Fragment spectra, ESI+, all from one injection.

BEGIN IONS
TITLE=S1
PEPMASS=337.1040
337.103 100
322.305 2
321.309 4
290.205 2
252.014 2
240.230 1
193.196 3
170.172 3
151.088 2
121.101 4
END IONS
Composition C18H18NaO5+; not identified further. This ion alone may not settle the call. Retention 573 s.

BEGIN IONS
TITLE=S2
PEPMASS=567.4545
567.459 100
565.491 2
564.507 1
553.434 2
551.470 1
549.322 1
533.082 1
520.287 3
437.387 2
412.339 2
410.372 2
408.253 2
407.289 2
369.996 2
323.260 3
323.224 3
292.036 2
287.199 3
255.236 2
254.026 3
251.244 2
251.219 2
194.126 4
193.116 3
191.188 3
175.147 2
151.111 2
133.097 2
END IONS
Best ion formula, uncertain: C32H64NaO6+. This ion alone may not settle the call. Retention 576 s.

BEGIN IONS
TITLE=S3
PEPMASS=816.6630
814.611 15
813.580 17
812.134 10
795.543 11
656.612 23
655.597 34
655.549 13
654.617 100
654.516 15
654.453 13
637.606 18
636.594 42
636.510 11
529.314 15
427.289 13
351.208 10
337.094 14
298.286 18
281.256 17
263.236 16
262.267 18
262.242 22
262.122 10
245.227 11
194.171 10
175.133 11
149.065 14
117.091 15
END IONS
A weak lead: HexCer 40:1;O4, C46H89NO10, [M+H]+. A better scan would help confirm this. Retention 584 s.
Peak formulas, by exact mass: 655.597: C44H79O3+ (loss of C2H11NO7); 655.549: C39H75O7+ (loss of C7H15NO3); 654.617: C44H80NO2+ (loss of C2H10O8); 654.516: C34H72NO10+ (loss of C12H18); 636.594: C40H78NO4+ (loss of C6H12O6); 636.510: C34H70NO9+ (loss of C12H20O); 351.208: C27H27+; 263.236: C18H31O+; 262.122: C18H16NO+; 245.227: C18H29+; 175.133: C9H19O3+; 117.091: C6H13O2+

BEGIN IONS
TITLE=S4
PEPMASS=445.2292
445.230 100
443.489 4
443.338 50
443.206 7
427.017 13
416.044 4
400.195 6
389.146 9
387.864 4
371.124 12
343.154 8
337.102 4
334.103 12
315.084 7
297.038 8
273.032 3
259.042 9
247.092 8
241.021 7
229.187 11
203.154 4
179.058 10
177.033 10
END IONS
Best ion formula, uncertain: C20H39NaO7P+. A better scan would help confirm this. Retention 593 s.

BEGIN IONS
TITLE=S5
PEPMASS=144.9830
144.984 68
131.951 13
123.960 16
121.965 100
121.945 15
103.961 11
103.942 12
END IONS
Best ion formula, uncertain: C5H2N2NaS+. A better scan would help confirm this. Much of the strong signal is not assigned to this ion. Retention 595 s.

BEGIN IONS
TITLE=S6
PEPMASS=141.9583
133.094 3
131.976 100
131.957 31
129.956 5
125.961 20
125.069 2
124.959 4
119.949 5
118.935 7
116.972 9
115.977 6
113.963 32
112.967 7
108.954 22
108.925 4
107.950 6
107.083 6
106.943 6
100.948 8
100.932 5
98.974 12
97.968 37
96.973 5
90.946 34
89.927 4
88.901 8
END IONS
Likely inorganic or metal-containing ion. A better scan would help confirm this. Retention 601 s.

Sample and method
Species: Homo sapiens
Instrument: maXis
Sample metadata: clinical group: deceased; treatment: decomposition of donor body outdoors; method: reverse phase C18, positive ESI, maXis II; extract: 80% methanol; material: skin swab
Project: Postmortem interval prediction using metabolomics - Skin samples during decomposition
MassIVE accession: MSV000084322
